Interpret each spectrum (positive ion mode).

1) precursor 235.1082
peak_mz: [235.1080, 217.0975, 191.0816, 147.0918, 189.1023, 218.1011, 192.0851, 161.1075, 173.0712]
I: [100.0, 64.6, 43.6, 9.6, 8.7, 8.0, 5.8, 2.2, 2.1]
assignment: ["C12H15N2O3+ precursor", "C12H13N2O2+ (loss of H2O)", "C10H11N2O2+ (loss of C2H4O)", "C9H11N2+ (loss of C3H4O3)", "C11H13N2O+ (loss of CH2O2)", null, null, null, null]
Annotation: [M+H]+ of C12H14N2O3; best candidate, uncertain: 4-(2-hydroxyethyl)-6,7-dimethyl-1H-quinoxaline-2,3-dione, Cc1cc2[nH]c(=O)c(=O)n(CCO)c2cc1C. Eluted at 2.6 min.
Ranked candidates for C12H14N2O3 [M+H]+: 0.56 4-(2-hydroxyethyl)-6,7-dimethyl-1H-quinoxaline-2,3-dione, Cc1cc2[nH]c(=O)c(=O)n(CCO)c2cc1C | 0.44 something else

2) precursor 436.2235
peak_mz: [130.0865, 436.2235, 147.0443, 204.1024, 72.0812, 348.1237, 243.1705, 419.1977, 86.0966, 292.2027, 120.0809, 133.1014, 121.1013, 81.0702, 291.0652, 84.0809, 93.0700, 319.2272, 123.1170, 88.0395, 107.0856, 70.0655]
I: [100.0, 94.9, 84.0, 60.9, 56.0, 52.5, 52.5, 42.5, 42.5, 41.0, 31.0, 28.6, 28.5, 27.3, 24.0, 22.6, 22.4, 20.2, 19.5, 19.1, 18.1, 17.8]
assignment: ["C6H12NO2+", "C25H30N3O4+ precursor", "C9H7O2+", "C12H14NO2+", "C4H10N+", "C21H18NO4+ (loss of C4H12N2)", "C12H23N2O3+ (loss of C13H7NO)", "C25H27N2O4+ (loss of NH3)", "C5H12N+", null, "C8H10N+", "C10H13+", null, "C6H9+", "C18H11O4+ (loss of C7H19N3)", "C5H10N+", "C7H9+", null, "C9H15+", "C3H6NO2+", "C8H11+", "C4H8N+"]
Annotation: Best ion formula, uncertain: C25H30N3O4+. A better scan would help confirm this. Eluted at 2.7 min.

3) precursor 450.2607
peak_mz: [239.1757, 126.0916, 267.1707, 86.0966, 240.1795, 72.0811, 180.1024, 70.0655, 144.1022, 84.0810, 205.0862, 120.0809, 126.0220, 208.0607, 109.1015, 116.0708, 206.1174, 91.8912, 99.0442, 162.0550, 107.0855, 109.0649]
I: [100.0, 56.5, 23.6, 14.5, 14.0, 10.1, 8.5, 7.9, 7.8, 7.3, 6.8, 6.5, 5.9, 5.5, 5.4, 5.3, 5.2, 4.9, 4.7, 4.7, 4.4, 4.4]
assignment: ["C13H23N2O2+", "C7H12NO+", "C14H23N2O3+ (loss of C9H13NO3)", "C5H12N+", null, "C4H10N+", "C10H14NO2+", "C4H8N+", "C7H14NO2+", "C5H10N+", "C12H13O3+", "C8H10N+", null, "C10H10NO4+", "C8H13+", "C5H10NO2+", "C12H16NO2+", null, "C5H7O2+", "C9H8NO2+", "C8H11+", "C7H9O+"]
Annotation: Best ion formula, uncertain: C23H36N3O6+. Eluted at 2.6 min.

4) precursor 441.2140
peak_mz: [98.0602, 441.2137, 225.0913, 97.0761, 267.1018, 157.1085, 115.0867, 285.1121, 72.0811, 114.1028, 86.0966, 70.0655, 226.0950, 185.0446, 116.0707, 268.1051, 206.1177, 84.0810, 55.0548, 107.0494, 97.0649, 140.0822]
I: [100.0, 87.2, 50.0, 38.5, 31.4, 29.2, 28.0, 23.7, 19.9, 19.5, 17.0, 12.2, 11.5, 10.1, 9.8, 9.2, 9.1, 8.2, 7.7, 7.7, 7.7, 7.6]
assignment: ["C5H8NO+", "C23H29N4O5+ precursor", "C15H13O2+", "C5H9N2+", "C17H15O3+ (loss of C6H14N4O2)", "C6H13N4O+", "C5H11N2O+", "C17H17O4+ (loss of C6H12N4O)", "C4H10N+", "C5H12N3+", "C5H12N+", "C4H8N+", null, "C8H9O5+", "C5H10NO2+", null, "C12H16NO2+", "C5H10N+", "C4H7+", "C7H7O+", "C6H9O+", "C6H10N3O+"]
Annotation: C23H29N4O5+; most likely C23H28N4O5 as [M+H]+. No structure assigned. Eluted at 2.7 min.
Ranked candidates for C23H28N4O5 [M+H]+: 0.13 N=C(N)NCCCCNC(=O)C1c2cc(CCC(=O)O)ccc2OC1c1ccc(O)cc1 (in silico) | 0.03 N=C(N)NCCCCNC(=O)C1C(c2ccc(O)cc2)C(C(=O)O)C1c1ccc(O)cc1 (in silico) | 0.84 something else

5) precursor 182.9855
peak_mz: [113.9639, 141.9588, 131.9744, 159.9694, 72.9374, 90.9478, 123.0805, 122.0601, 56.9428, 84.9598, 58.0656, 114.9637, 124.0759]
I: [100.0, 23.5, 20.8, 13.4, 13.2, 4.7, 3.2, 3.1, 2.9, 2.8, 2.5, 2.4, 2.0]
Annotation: Reads as inorganic or metal-containing ion. Eluted at 2.6 min.

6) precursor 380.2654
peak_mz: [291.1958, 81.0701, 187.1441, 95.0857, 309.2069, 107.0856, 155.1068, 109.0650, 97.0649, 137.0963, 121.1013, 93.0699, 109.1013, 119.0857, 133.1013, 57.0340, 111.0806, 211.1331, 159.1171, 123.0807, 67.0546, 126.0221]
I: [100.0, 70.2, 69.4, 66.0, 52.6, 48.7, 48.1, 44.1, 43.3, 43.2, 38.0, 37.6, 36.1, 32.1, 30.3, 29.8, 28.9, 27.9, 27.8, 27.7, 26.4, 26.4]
assignment: ["C18H27O3+ (loss of H11NO4)", "C6H9+", null, "C7H11+", "C18H29O4+ (loss of H9NO3)", "C8H11+", "C9H15O2+", "C7H9O+", "C6H9O+", "C9H13O+", null, "C7H9+", "C8H13+", "C9H11+", "C10H13+", "C3H5O+", "C7H11O+", null, "C12H15+", "C8H11O+", "C5H7+", null]
Annotation: Best ion formula, uncertain: C18H38NO7+. Eluted at 2.7 min.

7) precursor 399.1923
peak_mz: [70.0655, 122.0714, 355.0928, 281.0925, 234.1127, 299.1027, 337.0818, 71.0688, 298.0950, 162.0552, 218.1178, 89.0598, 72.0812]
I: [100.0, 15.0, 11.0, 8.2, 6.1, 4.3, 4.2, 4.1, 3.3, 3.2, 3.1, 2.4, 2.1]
assignment: ["C4H8N+", null, null, "C16H13N2O3+ (loss of C6H14O2)", "C13H16NO3+ (loss of C9H11NO2)", "C16H15N2O4+ (loss of C6H12O)", null, null, null, null, null, null, null]
Annotation: Best ion formula, uncertain: C22H27N2O5+. Eluted at 2.8 min.

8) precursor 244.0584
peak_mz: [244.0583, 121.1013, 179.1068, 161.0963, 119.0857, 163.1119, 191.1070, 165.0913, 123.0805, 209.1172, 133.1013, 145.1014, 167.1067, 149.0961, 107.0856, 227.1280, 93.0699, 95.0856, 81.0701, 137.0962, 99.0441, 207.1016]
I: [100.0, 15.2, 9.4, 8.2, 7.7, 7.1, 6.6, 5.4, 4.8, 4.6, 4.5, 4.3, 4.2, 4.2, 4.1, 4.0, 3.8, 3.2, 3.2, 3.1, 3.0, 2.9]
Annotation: The ion is C11H11NNaO4+. Another ion of the same compound would help confirm this. Eluted at 2.6 min.

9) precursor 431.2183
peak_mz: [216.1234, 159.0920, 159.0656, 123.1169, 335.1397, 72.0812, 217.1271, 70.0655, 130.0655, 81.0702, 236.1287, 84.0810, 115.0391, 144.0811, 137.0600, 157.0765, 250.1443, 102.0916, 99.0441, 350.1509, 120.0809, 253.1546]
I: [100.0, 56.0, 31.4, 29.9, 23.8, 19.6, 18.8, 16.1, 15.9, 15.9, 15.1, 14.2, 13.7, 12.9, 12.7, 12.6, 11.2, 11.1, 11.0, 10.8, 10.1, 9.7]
assignment: ["C10H18NO4+", "C10H11N2+", "C7H11O4+", "C9H15+", "C20H19N2O3+ (loss of C3H12O3)", "C4H10N+", null, "C4H8N+", "C9H8N+", "C6H9+", "C13H18NO3+ (loss of C10H13NO3)", "C5H10N+", "C5H7O3+", "C10H10N+", "C8H9O2+", "C10H9N2+", "C14H20NO3+ (loss of C9H11NO3)", "C5H12NO+", "C5H7O2+", "C22H22O4+•", "C8H10N+", "C13H21N2O3+ (loss of C10H10O3)"]
Annotation: C23H31N2O6+; most likely C23H30N2O6 as [M+H]+. No structure assigned. Class: Phenols. Eluted at 2.8 min.
Ranked candidates for C23H30N2O6 [M+H]+: 0.18 COc1cc(CCC(=O)NCCCCNC(=O)CCc2ccc(O)c(O)c2)ccc1O (in silico) | 0.82 something else

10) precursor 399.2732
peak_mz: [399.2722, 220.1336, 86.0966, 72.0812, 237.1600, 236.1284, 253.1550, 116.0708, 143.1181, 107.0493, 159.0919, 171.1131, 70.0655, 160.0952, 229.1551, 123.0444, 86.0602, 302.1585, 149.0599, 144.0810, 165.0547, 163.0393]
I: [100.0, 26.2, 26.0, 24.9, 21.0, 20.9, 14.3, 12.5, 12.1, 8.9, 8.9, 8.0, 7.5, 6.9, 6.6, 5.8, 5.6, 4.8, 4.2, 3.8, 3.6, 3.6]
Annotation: Low-mass fragments fit 171.1131 C8H15N2O2+, 159.0919 C10H11N2+, 144.0810 C10H10N+, 143.1181 C7H15N2O+, 123.0444 C7H7O2+, 116.0708 C5H10NO2+, 107.0493 C7H7O+, 86.0966 C5H12N+, 86.0602 C4H8NO+, 72.0812 C4H10N+, 70.0655 C4H8N+. Formula: undetermined. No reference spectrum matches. Eluted at 2.7 min.

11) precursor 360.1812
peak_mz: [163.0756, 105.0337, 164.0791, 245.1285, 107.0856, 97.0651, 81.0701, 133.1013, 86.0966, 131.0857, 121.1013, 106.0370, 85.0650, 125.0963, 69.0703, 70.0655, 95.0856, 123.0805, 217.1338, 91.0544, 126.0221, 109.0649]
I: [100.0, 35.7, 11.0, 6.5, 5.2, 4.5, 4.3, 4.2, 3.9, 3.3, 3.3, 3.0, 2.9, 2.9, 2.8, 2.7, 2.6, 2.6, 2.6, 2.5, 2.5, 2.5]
assignment: ["C10H11O2+ (loss of C10H15NO3)", "C7H5O+", null, null, "C8H11+", "C6H9O+", "C6H9+", "C10H13+", null, null, null, null, null, null, null, null, null, null, null, null, null, null]
Annotation: [M+NH4]+ of C20H22O5; best candidate, uncertain: Di(propylene glycol) dibenzoate, CC(COCC(C)OC(=O)c1ccccc1)OC(=O)c1ccccc1. Class: Benzene and substituted derivatives. Eluted at 2.6 min.
Ranked candidates for C20H22O5 [M+NH4]+: 0.59 Di(propylene glycol) dibenzoate, CC(COCC(C)OC(=O)c1ccccc1)OC(=O)c1ccccc1 | 0.14 2-(2-benzoyloxypropoxy)propyl benzoate, CC(COC(=O)c1ccccc1)OCC(C)OC(=O)c1ccccc1 | 0.06 2-(1-benzoyloxypropan-2-yloxy)propyl benzoate, CC(COC(=O)c1ccccc1)OC(C)COC(=O)c1ccccc1 | 0.04 3-(3-benzoyloxypropoxy)propyl benzoate, O=C(OCCCOCCCOC(=O)c1ccccc1)c1ccccc1 | 0.17 something else

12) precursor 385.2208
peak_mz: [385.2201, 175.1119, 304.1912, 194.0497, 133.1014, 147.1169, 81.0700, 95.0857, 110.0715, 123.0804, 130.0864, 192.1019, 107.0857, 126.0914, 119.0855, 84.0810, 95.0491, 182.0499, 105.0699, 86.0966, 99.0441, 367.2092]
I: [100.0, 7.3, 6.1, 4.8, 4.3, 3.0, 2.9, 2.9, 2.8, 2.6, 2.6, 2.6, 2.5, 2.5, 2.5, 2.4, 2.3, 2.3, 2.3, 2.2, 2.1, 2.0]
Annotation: Losses from the precursor: H2O to 367.2092. Low-mass fragments fit 147.1169 C11H15+, 133.1014 C10H13+, 130.0864 C6H12NO2+, 126.0914 C7H12NO+, 123.0804 C8H11O+, 119.0855 C9H11+, 110.0715 C5H8N3+, 107.0857 C8H11+, 105.0699 C8H9+, 99.0441 C5H7O2+, 95.0857 C7H11+, 95.0491 C6H7O+, 86.0966 C5H12N+, 84.0810 C5H10N+, 81.0700 C6H9+. Formula: undetermined. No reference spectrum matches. Eluted at 2.7 min.

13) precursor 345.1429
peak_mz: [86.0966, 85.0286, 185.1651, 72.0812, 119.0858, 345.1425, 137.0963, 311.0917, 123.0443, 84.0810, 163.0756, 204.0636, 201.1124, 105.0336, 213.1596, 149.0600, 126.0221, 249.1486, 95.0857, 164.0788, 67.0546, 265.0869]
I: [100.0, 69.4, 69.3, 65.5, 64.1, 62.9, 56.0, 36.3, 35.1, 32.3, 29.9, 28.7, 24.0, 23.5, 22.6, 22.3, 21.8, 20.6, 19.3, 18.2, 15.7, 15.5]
assignment: ["C5H12N+", "C4H5O2+", null, "C4H10N+", "C9H11+", "C16H22N2NaO5+ precursor", "C9H13O+", null, "C7H7O2+", "C5H10N+", "C10H11O2+ (loss of C6H11N2NaO3)", "C9H11NNaO3+ (loss of C7H11NO2)", "C10H17O4+ (loss of C6H5N2NaO)", "C7H5O+", null, "C9H9O2+ (loss of C7H13N2NaO3)", null, "C15H21O3+ (loss of CHN2NaO2)", "C7H11+", null, "C5H7+", null]
Annotation: Best ion formula, uncertain: C16H22N2NaO5+. Another ion of the same compound would help confirm this. Eluted at 2.6 min.

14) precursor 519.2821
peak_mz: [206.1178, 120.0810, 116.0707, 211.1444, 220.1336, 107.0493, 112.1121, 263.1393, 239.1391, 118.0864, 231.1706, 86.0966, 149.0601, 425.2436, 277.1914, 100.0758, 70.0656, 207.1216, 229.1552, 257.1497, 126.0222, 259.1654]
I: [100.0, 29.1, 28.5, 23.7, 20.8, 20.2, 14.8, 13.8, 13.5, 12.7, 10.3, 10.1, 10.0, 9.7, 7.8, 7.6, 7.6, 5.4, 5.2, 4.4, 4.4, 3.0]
assignment: ["C12H16NO2+", "C8H10N+", "C5H10NO2+", "C11H19N2O2+", "C13H18NO2+", "C7H7O+", "C7H14N+", "C14H19N2O3+", "C12H19N2O3+", "C5H12NO2+", "C11H23N2O3+", "C5H12N+", "C9H9O2+", "C25H33N2O4+ (loss of CH6N2O3)", "C16H25N2O2+", "C5H10NO+", "C4H8N+", null, "C11H21N2O3+", "C12H21N2O4+", null, null]
Annotation: C26H39N4O7+; most likely C26H38N4O7 as [M+H]+. No structure assigned. Class: Carboxylic acids and derivatives. Eluted at 2.7 min.

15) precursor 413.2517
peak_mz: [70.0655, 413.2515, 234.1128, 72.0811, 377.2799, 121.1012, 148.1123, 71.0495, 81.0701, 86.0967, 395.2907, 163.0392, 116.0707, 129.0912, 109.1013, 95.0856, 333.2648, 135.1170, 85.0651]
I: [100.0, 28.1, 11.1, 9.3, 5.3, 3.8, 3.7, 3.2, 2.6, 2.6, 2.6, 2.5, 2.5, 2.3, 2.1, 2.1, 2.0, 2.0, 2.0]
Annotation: Low-mass fragments fit 72.0811 C4H10N+, 70.0655 C4H8N+. Formula: undetermined. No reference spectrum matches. Eluted at 2.6 min.

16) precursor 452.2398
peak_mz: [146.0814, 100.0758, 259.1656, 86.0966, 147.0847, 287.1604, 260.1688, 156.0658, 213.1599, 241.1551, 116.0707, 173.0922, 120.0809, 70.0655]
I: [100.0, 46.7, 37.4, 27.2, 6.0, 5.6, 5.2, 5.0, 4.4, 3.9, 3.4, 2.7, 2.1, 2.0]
assignment: ["C6H12NO3+", "C5H10NO+", "C12H23N2O4+ (loss of C10H11NO3)", "C5H12N+", null, "C13H23N2O5+ (loss of C9H11NO2)", null, "C7H10NO3+", "C11H21N2O2+", null, null, null, null, null]
Annotation: C22H34N3O7+; most likely C22H33N3O7 as [M+H]+. No structure assigned. Eluted at 2.7 min.

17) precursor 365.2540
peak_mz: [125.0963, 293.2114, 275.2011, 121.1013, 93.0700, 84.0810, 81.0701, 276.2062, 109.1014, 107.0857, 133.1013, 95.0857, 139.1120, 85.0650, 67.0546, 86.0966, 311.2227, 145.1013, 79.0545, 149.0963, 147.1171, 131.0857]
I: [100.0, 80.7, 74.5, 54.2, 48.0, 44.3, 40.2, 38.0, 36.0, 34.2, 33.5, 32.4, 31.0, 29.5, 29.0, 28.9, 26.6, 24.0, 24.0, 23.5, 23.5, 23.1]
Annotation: Losses from the precursor: 3 H2O to 311.2227. Low-mass fragments fit 149.0963 C10H13O+, 147.1171 C11H15+, 145.1013 C11H13+, 139.1120 C9H15O+, 133.1013 C10H13+, 131.0857 C10H11+, 125.0963 C8H13O+, 109.1014 C8H13+, 107.0857 C8H11+, 95.0857 C7H11+, 93.0700 C7H9+, 86.0966 C5H12N+, 85.0650 C5H9O+, 84.0810 C5H10N+, 81.0701 C6H9+, 79.0545 C6H7+, 67.0546 C5H7+. Formula: undetermined. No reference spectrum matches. Eluted at 2.7 min.

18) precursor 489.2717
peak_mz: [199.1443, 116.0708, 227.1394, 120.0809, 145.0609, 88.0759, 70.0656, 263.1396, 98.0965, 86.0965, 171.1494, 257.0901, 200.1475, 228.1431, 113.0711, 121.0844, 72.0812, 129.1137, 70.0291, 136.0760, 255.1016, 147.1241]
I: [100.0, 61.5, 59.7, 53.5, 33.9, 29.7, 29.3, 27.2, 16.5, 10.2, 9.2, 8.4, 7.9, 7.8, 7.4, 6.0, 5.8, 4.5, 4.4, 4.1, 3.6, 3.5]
assignment: ["C10H19N2O2+", "C5H10NO2+", "C11H19N2O3+", "C8H10N+", "C5H9N2O3+", "C4H10NO+", "C4H8N+", "C14H19N2O3+", "C6H12N+", "C5H12N+", "C9H19N2O+", null, null, null, "C5H9N2O+", null, "C4H10N+", "C5H13N4+", "C3H4NO+", "C8H10NO+", null, null]
Annotation: Best ion formula, uncertain: C25H37N4O6+. Eluted at 2.6 min.

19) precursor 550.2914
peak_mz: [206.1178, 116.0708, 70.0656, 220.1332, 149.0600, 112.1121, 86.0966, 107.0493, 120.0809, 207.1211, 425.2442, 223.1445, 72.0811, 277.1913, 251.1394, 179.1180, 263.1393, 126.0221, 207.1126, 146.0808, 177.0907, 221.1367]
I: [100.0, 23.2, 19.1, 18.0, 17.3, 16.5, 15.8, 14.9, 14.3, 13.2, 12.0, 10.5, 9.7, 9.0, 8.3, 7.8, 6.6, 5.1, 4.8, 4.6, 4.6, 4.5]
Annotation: Low-mass fragments fit 120.0809 C8H10N+, 116.0708 C5H10NO2+, 112.1121 C7H14N+, 107.0493 C7H7O+, 86.0966 C5H12N+, 72.0811 C4H10N+, 70.0656 C4H8N+. Ranked ion formulas (unconfirmed): C31H40N3O6+ (94% of fragment height). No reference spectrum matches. Eluted at 2.7 min.

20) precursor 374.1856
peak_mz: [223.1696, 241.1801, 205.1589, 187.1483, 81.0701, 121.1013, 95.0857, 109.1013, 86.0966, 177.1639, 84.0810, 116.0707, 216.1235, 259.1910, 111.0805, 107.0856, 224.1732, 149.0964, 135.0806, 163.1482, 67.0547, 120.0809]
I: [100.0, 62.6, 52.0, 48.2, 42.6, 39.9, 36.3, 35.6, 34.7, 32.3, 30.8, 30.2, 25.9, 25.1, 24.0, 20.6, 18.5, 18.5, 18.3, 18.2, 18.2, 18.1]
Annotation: Low-mass fragments fit 163.1482 C12H19+, 149.0964 C10H13O+, 135.0806 C9H11O+, 120.0809 C8H10N+, 116.0707 C5H10NO2+, 111.0805 C7H11O+, 109.1013 C8H13+, 107.0856 C8H11+, 95.0857 C7H11+, 86.0966 C5H12N+, 84.0810 C5H10N+, 81.0701 C6H9+, 67.0547 C5H7+. Formula: undetermined. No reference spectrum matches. Eluted at 2.6 min.

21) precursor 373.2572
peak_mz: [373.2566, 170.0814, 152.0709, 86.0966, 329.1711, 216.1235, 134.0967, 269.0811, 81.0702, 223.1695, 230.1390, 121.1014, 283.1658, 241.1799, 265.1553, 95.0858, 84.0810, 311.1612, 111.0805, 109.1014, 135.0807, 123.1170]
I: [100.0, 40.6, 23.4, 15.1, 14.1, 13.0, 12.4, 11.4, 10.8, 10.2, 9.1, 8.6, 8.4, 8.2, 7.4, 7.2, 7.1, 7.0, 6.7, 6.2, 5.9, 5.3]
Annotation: Low-mass fragments fit 170.0814 C8H12NO3+, 152.0709 C8H10NO2+, 135.0807 C9H11O+, 134.0967 C9H12N+, 123.1170 C9H15+, 111.0805 C7H11O+, 109.1014 C8H13+, 95.0858 C7H11+, 86.0966 C5H12N+, 84.0810 C5H10N+, 81.0702 C6H9+. Formula: undetermined. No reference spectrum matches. Eluted at 2.6 min.

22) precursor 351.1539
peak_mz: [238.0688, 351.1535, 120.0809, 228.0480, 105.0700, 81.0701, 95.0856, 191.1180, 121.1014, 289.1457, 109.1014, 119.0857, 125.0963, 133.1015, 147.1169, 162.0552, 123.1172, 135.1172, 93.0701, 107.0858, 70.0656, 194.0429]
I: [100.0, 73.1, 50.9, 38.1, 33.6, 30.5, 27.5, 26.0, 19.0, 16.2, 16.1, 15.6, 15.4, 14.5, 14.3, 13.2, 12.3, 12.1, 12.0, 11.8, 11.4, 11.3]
assignment: ["C9H13NNaO5+ (loss of C6H11NO)", "C15H24N2NaO6+ precursor", "C8H10N+", "C7H11NNaO6+ (loss of C8H13N)", "C8H9+", "C6H9+", "C7H11+", "C11H15N2O+ (loss of C4H9NaO5)", null, null, "C8H13+", "C9H11+", "C8H13O+", "C10H13+", "C11H15+", "C9H8NO2+ (loss of C6H16NNaO4)", "C9H15+", "C10H15+", "C7H9+", "C8H11+", "C4H8N+", "C7H9NNaO4+ (loss of C8H15NO2)"]
Annotation: Best ion formula, uncertain: C15H24N2NaO6+. Another ion of the same compound would help confirm this. Eluted at 2.7 min.

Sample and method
Species: Mus musculus
Mass spectrometer: Q Exactive
Preparation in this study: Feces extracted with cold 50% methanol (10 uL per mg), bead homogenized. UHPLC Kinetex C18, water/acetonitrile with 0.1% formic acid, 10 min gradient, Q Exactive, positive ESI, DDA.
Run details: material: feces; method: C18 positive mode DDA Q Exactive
Project: Maternal Infant Mouse Antibiotics
